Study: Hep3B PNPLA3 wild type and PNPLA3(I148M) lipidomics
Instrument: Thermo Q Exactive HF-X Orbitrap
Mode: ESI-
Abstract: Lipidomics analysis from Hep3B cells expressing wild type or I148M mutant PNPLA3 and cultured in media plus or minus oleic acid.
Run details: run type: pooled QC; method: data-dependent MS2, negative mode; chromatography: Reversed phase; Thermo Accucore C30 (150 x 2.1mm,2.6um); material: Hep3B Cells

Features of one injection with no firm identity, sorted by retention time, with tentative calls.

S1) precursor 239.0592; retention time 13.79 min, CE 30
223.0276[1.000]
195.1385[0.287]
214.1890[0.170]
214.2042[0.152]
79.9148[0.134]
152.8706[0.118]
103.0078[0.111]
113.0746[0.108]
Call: Tentative formulas, best first: C8H15O6S- 0.12.

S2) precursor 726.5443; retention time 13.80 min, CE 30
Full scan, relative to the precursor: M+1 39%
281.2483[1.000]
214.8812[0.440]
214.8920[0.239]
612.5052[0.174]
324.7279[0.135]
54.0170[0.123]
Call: Likely formula C41H78NO7P ([M-H]-, ion C41H77NO7P-). Class: Glycerophospholipids. Confidence 0.79.
Peak assignments: m/z 281.2483 C18H33O2-

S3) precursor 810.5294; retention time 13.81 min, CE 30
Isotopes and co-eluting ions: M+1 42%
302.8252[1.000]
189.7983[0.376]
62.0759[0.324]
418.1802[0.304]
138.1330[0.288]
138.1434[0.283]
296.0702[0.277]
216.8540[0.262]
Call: Tentative composition C44H77NO10P-. A better scan would help confirm this. Much of the strong signal is not assigned to this ion.

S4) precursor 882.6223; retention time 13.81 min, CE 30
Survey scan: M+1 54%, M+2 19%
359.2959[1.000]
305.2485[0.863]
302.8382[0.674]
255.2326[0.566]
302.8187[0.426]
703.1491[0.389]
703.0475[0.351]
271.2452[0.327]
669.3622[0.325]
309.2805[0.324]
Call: Likely the lipid PC 40:4 (C48H88NO8P, [M+HCOO]-).

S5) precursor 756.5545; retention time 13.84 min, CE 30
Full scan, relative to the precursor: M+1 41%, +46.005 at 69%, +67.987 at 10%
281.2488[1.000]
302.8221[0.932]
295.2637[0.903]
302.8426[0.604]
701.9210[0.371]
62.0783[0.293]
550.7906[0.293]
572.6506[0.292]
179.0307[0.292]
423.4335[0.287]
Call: Tentative composition C42H79NO8P-.

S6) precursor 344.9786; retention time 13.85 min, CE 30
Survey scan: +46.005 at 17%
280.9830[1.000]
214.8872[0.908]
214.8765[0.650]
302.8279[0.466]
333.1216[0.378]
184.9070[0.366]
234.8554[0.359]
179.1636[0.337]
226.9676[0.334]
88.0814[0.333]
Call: Reads as inorganic or metal-containing ion. Confidence 0.65.

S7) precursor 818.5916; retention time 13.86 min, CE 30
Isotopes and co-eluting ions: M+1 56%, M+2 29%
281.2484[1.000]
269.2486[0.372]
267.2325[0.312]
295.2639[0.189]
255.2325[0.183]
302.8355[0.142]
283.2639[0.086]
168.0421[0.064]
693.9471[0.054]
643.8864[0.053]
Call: A weak lead: PC 35:1, C43H84NO8P, [M+HCOO]-. Confidence 0.54.
Peak assignments: m/z 168.0421 C4H11NO4P-; m/z 255.2325 C16H31O2-; m/z 267.2325 C17H31O2-; m/z 269.2486 C17H33O2-; m/z 281.2484 C18H33O2-; m/z 283.2639 C18H35O2-; m/z 295.2639 C19H35O2-

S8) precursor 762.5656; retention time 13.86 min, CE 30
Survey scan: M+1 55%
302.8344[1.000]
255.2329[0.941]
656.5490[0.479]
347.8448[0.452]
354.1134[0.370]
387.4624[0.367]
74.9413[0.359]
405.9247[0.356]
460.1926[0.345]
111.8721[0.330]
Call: Tentative composition C41H81NO9P-. Much of the strong signal is not assigned to this ion.

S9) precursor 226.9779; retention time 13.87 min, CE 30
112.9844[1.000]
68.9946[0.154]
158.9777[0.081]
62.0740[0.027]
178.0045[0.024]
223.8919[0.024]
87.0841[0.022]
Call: Reads as inorganic or metal-containing ion. A better scan would help confirm this. Confidence 0.78.

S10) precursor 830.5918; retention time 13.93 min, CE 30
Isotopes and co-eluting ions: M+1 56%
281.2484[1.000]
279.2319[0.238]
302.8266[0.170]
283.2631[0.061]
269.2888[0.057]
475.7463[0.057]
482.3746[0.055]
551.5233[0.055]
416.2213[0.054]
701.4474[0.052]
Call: Likely the lipid PC 36:2 (C44H84NO8P, [M+HCOO]-). Confidence 0.80.
Peak assignments: m/z 279.2319 C18H31O2-; m/z 281.2484 C18H33O2-; m/z 283.2631 C18H35O2-; m/z 416.2213 C20H35NO6P-

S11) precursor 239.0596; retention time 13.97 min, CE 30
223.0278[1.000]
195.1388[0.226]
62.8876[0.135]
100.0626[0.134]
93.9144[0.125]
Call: Tentative formulas, best first: C8H15O6S- 0.17.

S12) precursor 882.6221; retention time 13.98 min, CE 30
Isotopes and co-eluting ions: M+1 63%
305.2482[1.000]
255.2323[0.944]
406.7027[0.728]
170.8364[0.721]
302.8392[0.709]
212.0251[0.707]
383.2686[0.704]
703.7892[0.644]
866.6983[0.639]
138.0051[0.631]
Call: Tentative composition C49H89NO10P-. A better scan would help confirm this. Much of the strong signal is not assigned to this ion.

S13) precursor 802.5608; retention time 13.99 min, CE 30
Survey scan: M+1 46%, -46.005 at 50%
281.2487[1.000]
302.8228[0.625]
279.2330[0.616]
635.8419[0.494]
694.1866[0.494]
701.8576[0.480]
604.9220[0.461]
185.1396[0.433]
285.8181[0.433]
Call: Tentative composition C43H81NO10P-. Much of the strong signal is not assigned to this ion.

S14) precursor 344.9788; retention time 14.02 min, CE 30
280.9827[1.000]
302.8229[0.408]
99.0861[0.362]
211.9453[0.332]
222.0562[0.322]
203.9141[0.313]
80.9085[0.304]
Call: Reads as inorganic or metal-containing ion. Confidence 0.65.

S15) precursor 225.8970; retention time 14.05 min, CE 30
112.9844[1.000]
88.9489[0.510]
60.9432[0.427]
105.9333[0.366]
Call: Reads as inorganic or metal-containing ion. Confidence 0.65.

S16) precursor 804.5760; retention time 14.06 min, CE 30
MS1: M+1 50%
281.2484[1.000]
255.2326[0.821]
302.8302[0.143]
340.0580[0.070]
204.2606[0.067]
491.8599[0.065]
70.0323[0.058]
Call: Composition C43H83NO10P-; not identified further. Class: Glycerophospholipids. Confidence 1.00.
Peak assignments: m/z 255.2326 C16H31O2-; m/z 281.2484 C18H33O2-

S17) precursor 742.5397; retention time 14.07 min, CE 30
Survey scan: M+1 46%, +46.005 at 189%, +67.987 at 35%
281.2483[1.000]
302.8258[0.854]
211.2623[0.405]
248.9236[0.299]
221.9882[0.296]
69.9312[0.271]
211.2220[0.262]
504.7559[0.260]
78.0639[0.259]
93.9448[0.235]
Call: Tentative composition C41H77NO8P-. Much of the strong signal is not assigned to this ion.

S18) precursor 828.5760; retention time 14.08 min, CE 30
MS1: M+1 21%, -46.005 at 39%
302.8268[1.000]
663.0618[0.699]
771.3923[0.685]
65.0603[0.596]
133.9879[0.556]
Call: Tentative composition C45H83NO10P-. Much of the strong signal is not assigned to this ion.

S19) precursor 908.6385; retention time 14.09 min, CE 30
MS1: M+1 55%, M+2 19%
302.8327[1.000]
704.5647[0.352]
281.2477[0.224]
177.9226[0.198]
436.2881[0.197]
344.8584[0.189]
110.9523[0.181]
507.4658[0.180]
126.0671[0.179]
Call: Tentative composition C51H91NO10P-. Much of the strong signal is not assigned to this ion.

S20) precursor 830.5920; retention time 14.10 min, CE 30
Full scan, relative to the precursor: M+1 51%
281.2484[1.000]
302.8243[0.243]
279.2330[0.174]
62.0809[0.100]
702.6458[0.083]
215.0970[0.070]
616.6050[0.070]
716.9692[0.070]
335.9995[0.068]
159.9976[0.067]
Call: Likely the lipid PC 36:2 (C44H84NO8P, [M+HCOO]-). Confidence 0.77.
Peak assignments: m/z 279.2330 C18H31O2-; m/z 281.2484 C18H33O2-

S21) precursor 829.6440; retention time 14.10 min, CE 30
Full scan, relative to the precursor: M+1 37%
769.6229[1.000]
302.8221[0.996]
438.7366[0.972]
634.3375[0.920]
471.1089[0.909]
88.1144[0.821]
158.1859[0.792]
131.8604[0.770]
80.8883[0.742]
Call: Tentative composition C46H90N2O8P-. Much of the strong signal is not assigned to this ion.

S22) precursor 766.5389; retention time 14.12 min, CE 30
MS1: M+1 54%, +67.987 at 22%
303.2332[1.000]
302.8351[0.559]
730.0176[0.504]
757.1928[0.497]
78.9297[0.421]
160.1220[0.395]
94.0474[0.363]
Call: Likely formula C43H78NO8P ([M-H]-, ion C43H77NO8P-). Much of the strong signal is not assigned to this ion.

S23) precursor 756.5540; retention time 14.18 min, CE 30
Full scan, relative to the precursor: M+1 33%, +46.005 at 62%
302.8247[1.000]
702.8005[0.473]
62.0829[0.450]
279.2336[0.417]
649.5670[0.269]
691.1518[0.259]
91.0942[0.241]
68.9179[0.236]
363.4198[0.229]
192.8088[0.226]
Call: Tentative composition C42H79NO8P-. Much of the strong signal is not assigned to this ion.

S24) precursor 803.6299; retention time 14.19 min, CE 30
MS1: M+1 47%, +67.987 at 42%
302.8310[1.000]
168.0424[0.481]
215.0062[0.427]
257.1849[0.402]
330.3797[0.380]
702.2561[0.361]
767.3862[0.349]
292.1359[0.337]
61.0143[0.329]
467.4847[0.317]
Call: Composition C44H88N2O8P-; not identified further. A better scan would help confirm this. Much of the strong signal is not assigned to this ion.

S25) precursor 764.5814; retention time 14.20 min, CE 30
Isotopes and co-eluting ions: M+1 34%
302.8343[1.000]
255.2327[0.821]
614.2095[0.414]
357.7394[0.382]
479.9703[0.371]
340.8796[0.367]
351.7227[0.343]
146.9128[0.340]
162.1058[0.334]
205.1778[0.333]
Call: Tentative composition C41H83NO9P-. Much of the strong signal is not assigned to this ion.

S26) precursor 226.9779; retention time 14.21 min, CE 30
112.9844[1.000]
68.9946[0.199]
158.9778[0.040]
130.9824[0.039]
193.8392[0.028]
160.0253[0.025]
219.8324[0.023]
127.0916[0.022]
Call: Reads as inorganic or metal-containing ion. A better scan would help confirm this. Confidence 0.78.

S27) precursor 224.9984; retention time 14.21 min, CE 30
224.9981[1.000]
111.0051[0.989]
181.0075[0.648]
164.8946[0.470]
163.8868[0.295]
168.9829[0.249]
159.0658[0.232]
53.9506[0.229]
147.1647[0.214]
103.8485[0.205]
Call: Mass differences fit CO2 to 181.0075.

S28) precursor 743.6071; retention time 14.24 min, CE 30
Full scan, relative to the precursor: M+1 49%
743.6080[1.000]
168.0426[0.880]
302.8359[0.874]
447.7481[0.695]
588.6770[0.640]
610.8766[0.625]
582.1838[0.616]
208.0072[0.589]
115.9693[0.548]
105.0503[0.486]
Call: A weak lead: SM 37:1;O2, C42H85N2O6P, [M-H]-. Much of the strong signal is not assigned to this ion.

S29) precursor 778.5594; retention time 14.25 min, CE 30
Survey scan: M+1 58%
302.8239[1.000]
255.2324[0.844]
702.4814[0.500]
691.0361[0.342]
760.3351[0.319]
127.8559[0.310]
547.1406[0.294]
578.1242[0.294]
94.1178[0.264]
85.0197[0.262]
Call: Tentative composition C41H81NO10P-. Much of the strong signal is not assigned to this ion.

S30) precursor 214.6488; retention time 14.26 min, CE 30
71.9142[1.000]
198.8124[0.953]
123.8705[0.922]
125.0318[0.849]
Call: Reads as inorganic or metal-containing ion. Confidence 0.65.

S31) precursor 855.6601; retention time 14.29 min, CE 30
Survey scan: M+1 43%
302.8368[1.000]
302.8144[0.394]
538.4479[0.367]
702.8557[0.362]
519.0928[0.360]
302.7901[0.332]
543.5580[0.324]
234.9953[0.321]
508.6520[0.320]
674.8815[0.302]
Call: Composition C48H92N2O8P-; not identified further. A better scan would help confirm this. Much of the strong signal is not assigned to this ion.

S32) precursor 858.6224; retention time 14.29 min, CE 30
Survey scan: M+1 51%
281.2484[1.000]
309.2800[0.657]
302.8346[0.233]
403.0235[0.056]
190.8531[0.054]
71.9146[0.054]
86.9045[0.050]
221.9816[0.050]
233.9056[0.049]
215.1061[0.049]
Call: Likely formula C46H88NO8P ([M+HCOO]-, ion C47H89NO10P-). Class: Glycerophospholipids. Confidence 0.71.
Peak assignments: m/z 215.1061 C7H20O5P-; m/z 221.9816 C5H5NO7P-; m/z 281.2484 C18H33O2-; m/z 309.2800 C20H37O2-

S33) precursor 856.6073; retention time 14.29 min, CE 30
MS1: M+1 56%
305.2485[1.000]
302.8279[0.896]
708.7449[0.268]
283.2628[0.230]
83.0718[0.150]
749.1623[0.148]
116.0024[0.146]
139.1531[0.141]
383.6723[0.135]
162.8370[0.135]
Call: Likely the lipid PC 38:3 (C46H86NO8P, [M+HCOO]-). Much of the strong signal is not assigned to this ion.

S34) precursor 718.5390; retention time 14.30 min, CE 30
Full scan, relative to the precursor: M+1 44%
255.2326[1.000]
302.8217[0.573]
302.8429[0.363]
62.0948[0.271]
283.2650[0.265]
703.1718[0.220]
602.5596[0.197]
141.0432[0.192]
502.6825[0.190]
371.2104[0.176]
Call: A weak lead: PE 34:0, C39H78NO8P, [M-H]-. Much of the strong signal is not assigned to this ion.
